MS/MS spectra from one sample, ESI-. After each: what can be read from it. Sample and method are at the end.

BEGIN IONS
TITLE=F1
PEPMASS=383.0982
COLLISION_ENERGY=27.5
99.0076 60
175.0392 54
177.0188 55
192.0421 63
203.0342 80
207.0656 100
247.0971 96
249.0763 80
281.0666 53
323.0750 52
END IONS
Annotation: Losses from the precursor: C6H8O6 to 207.0656, C6H12O6 to 203.0342. Ion formula probably C17H19O10-.

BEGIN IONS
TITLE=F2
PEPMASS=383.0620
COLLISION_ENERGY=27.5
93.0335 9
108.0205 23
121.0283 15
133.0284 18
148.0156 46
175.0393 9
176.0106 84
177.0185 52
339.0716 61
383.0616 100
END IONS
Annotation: Losses from the precursor: CO2 to 339.0716. C16H15O11-; most likely C16H16O11 as [M-H]-. No structure assigned.

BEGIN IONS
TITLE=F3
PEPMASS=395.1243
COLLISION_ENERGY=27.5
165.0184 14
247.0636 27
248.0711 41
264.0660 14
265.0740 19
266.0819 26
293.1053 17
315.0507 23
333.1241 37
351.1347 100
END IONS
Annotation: Losses from the precursor: CO2 to 351.1347, C5H7NO3 to 266.0819. Ion formula probably C21H19N2O6-. (p = 0.55).

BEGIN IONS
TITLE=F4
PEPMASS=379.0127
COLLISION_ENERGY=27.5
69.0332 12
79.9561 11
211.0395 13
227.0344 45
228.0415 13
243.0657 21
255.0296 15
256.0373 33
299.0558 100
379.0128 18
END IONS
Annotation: Losses from the precursor: SO3 to 299.0558. C16H11O9S-; most likely C16H12O9S as [M-H]-. No structure assigned. (p = 0.86).
Structure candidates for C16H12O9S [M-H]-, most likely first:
  Rhamnocitrin 3-O-sulfate, COc1cc(O)c2c(=O)c(OS(=O)(=O)O)c(-c3ccc(O)cc3)oc2c1: 7%
  3-O-Methylalaternin-7-O-sulphate, COc1cc(O)c2c(c1)C(=O)c1cc(C)c(OS(=O)(=O)O)c(O)c1C2=O: 5%
  none of these: 88%

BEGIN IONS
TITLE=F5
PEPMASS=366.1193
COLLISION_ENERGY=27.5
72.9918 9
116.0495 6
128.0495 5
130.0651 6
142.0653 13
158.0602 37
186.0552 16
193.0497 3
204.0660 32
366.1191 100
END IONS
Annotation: Losses from the precursor: C6H10O5 to 204.0660, C6H12O6 to 186.0552. No formula scored well. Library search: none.

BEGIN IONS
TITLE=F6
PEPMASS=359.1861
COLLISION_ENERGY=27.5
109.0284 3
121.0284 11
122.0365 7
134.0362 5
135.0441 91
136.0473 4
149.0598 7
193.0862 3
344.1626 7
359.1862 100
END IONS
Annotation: C21H27O5-; most likely C21H28O5 as [M-H]-. No structure assigned.

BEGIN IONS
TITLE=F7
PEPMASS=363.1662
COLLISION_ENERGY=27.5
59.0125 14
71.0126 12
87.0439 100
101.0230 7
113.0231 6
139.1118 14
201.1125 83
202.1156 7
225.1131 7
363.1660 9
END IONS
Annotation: Ion formula probably C16H27O9-.

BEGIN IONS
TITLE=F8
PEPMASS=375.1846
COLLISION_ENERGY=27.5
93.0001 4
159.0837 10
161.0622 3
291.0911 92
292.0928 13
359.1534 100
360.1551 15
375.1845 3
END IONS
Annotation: Candidate ion formulas, none certain: C20H28N2O3P-, score 0.12. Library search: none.

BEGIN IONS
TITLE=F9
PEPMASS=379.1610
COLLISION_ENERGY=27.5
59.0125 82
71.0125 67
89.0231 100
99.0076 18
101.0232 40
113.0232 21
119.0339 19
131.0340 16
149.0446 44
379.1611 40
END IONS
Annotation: Ion formula probably C16H27O10-. This spectrum alone may not be enough to confirm it.

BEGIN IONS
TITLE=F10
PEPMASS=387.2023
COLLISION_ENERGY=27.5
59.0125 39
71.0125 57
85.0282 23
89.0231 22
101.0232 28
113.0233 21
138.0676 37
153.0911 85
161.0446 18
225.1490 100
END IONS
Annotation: Losses from the precursor: C6H10O5 to 225.1490. Ion formula probably C19H31O8-. This spectrum alone may not be enough to confirm it.

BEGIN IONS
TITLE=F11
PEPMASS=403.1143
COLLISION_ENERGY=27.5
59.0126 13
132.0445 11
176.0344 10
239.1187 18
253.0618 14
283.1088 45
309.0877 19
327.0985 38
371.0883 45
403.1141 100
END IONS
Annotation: Losses from the precursor: CH4O to 371.0883. C19H19N2O8-; most likely C19H20N2O8 as [M-H]-. No structure assigned. (p = 0.90).

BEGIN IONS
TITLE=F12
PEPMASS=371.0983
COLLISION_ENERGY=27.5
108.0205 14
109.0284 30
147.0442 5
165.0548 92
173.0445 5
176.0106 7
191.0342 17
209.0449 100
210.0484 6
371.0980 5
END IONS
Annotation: Losses from the precursor: C6H10O5 to 209.0449, C6H12O6 to 191.0342. C16H19O10-; most likely C16H20O10 as [M-H]-. No structure assigned.

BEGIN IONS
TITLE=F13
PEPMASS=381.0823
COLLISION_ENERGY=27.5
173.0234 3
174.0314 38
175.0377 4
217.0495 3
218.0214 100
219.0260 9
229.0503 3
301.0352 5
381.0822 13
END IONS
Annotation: C17H17O10-; most likely C17H18O10 as [M-H]-. No structure assigned. (p = 0.88).
Structure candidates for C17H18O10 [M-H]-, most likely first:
  O=C(O)c1cc(O)c2cccc(O)c2c1OC1OC(CO)C(O)C(O)C1O: 30%
  none of these: 70%

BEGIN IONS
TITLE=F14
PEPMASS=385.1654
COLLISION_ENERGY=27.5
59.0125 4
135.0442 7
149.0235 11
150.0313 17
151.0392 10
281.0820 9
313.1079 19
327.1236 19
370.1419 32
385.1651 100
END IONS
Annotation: C22H25O6-; most likely C22H26O6 as [M-H]-. No structure assigned. (p = 0.82).

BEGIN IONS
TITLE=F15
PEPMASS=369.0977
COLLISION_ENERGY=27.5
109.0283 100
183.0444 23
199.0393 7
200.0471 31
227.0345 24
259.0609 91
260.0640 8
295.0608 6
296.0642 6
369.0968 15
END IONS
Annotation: C20H17O7-; most likely C20H18O7 as [M-H]-. No structure assigned. (p = 0.99).

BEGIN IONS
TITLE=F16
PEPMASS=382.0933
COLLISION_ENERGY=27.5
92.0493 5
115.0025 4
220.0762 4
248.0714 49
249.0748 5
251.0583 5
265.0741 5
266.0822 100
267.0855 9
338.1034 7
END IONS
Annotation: Ion formula probably C20H16NO7-. (p = 0.85).

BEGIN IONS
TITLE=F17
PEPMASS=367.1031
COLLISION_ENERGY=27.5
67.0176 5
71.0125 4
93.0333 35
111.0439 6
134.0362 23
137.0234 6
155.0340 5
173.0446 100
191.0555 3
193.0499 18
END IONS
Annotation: Ion formula probably C17H19O9-. This spectrum alone may not be enough to confirm it.

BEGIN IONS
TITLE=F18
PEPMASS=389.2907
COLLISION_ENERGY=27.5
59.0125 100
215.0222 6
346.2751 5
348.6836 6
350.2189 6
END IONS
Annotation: Ion formula probably C21H41O6-.

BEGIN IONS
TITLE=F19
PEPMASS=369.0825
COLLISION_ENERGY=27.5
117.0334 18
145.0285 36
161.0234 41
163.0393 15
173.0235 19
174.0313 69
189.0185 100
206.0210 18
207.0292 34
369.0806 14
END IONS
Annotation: Losses from the precursor: C6H10O5 to 207.0292, C6H12O6 to 189.0185. C16H17O10-; most likely C16H18O10 as [M-H]-. No structure assigned.

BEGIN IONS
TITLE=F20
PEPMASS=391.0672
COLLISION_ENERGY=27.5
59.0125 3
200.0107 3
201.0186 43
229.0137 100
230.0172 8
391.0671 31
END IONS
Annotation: Losses from the precursor: C6H10O5 to 229.0137. C18H15O10-; most likely C18H16O10 as [M-H]-. No structure assigned. (p = 0.78).

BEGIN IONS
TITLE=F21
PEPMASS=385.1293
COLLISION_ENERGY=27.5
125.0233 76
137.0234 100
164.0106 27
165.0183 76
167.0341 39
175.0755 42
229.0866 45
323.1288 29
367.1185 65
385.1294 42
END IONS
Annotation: Losses from the precursor: H2O to 367.1185. No formula scored well. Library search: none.

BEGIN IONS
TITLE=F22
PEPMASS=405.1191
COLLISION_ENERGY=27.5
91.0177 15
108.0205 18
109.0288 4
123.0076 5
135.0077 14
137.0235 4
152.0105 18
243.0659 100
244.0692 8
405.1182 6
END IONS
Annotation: Losses from the precursor: C6H10O5 to 243.0659. Fragments with one fitting formula: 108.0205 C4H2N3O-. No formula scored well. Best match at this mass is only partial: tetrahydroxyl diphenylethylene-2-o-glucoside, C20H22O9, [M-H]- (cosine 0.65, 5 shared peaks).

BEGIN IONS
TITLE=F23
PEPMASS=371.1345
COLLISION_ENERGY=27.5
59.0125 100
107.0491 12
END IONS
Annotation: Ion formula probably C17H23O9-.

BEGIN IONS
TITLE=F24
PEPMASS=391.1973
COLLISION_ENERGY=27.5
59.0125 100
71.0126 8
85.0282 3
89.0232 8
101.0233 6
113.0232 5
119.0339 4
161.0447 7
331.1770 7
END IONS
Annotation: Ion formula probably C18H31O9-. This spectrum alone may not be enough to confirm it.

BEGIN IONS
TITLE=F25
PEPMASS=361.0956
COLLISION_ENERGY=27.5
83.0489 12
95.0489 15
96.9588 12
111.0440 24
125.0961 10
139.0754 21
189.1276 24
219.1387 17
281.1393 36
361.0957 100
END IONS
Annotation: Losses from the precursor: SO3 to 281.1393. No formula scored well. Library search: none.

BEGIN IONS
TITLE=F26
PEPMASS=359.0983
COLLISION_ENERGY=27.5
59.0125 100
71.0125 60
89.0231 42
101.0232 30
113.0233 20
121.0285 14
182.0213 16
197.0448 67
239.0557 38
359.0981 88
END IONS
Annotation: Losses from the precursor: C6H10O5 to 197.0448. No formula scored well. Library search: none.

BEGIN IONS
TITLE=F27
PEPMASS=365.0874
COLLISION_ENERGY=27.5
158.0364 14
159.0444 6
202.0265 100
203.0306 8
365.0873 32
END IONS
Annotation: [M-H]- of C17H18O9; a weak lead is O=C(O)c1cc(OC2OC(CO)C(O)C(O)C2O)c2ccccc2c1O or something close to it. Class: Organooxygen compounds. (p = 0.70).
Structure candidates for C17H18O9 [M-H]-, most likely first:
  O=C(O)c1cc(OC2OC(CO)C(O)C(O)C2O)c2ccccc2c1O: 39%
  none of these: 61%

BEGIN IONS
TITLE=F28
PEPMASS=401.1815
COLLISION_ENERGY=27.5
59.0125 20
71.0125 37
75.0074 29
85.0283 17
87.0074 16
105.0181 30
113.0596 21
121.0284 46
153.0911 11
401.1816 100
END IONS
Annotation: C19H29O9-; most likely C19H30O9 as [M-H]-. No structure assigned.

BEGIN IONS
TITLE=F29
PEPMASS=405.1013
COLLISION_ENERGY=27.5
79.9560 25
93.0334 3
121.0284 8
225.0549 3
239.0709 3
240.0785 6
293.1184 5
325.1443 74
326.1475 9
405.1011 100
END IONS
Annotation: Losses from the precursor: SO3 to 325.1443. Ion formula probably C20H21O7S-. (p = 0.66).

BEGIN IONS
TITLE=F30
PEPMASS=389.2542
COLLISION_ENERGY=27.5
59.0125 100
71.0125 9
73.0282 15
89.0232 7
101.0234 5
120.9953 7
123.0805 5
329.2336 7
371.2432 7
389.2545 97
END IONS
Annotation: Ion formula probably C20H37O7-.

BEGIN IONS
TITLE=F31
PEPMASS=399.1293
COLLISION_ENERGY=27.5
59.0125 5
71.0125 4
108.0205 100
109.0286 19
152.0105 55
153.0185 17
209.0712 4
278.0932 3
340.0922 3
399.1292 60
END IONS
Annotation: Ion formula probably C18H23O10-. This spectrum alone may not be enough to confirm it.

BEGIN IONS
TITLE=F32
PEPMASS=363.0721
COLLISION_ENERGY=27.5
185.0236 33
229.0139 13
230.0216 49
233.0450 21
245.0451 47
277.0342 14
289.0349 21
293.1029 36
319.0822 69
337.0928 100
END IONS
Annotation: Losses from the precursor: CO2 to 319.0822. No formula scored well. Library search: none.

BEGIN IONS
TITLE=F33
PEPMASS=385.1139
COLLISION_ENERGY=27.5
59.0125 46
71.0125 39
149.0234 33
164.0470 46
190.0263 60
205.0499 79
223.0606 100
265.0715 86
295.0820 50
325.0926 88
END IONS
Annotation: Losses from the precursor: C2H4O2 to 325.0926, C6H10O5 to 223.0606, C6H12O6 to 205.0499. Ion formula probably C17H21O10-. This spectrum alone may not be enough to confirm it. (p = 0.72).

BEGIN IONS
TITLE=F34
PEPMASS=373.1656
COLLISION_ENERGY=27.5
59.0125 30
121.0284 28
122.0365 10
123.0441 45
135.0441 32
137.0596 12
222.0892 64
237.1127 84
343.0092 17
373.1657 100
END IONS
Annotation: Composition C21H25O6-; not identified further.

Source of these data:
Species named by the depositors: Carya illinoinensis
MS platform: Q Exactive
Study: Reference metabolome of Carya illinoinensis, several tissues, redundant spectra removed
